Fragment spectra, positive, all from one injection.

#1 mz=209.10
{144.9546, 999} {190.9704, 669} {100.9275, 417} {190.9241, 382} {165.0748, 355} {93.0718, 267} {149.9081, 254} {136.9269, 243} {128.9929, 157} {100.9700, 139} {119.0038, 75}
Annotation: Reads as inorganic or metal-containing ion. A better scan would help confirm this. Estimated probability 0.78. It comes off at 100 s.

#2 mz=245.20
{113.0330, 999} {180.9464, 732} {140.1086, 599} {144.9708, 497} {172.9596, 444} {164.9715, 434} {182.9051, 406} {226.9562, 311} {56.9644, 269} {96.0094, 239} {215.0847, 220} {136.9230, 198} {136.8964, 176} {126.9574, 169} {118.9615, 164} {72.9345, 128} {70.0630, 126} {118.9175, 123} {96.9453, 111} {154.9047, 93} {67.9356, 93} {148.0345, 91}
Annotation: Reads as inorganic or metal-containing ion. A better scan would help confirm this. Estimated probability 0.78. It comes off at 100 s.

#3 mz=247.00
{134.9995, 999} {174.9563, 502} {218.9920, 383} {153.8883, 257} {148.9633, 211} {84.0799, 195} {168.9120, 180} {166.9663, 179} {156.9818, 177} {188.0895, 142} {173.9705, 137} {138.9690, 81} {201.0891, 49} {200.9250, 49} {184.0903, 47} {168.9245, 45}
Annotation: Reads as inorganic or metal-containing ion. A better scan would help confirm this. Estimated probability 0.78. It comes off at 100 s.

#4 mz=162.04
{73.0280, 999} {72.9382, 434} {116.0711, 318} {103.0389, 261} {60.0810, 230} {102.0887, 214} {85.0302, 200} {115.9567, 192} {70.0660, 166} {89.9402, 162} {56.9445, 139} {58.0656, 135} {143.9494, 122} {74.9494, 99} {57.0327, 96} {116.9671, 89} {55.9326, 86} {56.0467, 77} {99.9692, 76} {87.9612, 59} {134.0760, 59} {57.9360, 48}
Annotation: No formula scored well. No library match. The spectrum may be mixed. It comes off at 100 s.

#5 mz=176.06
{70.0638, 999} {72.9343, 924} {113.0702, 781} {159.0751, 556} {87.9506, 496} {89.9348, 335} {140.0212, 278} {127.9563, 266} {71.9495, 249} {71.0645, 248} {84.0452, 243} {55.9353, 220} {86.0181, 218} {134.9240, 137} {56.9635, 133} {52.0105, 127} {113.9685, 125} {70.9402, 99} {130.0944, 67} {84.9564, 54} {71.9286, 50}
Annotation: Reads as inorganic or metal-containing ion. A better scan would help confirm this. Estimated probability 0.78. It comes off at 100 s.

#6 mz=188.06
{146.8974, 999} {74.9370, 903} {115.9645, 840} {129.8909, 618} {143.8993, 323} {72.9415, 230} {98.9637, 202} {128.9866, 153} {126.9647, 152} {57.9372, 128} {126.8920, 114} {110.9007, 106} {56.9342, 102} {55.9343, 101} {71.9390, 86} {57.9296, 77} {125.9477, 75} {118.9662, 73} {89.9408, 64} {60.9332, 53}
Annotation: Reads as inorganic or metal-containing ion. Estimated probability 0.80. It comes off at 100 s.

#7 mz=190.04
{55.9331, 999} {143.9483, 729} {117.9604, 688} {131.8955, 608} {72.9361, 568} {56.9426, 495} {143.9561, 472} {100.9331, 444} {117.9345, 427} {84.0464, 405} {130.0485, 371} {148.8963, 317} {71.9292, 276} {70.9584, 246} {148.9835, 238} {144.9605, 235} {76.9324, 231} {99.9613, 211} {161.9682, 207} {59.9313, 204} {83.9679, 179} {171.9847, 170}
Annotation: Reads as inorganic or metal-containing ion. Estimated probability 0.80. It comes off at 100 s.

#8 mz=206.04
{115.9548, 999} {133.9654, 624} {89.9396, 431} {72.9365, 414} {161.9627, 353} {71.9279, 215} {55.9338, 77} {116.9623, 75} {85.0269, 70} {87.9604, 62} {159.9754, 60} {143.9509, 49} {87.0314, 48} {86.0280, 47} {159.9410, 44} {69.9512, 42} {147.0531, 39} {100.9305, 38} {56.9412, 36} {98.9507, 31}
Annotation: Reads as inorganic or metal-containing ion. Estimated probability 0.80. It comes off at 100 s.

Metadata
Sample origin: Mus musculus
Mass spectrometer: ABI Sciex 5600 TripleTOF
Preparation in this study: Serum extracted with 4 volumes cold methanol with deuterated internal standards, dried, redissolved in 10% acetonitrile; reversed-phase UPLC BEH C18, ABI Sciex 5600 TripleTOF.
This injection: material: serum; treatment: PCB126; genotype: wild type; chromatography: Reversed phase; ACQUITY UPLC BEH C18 (100 x 2.1mm,1.7um)
Project: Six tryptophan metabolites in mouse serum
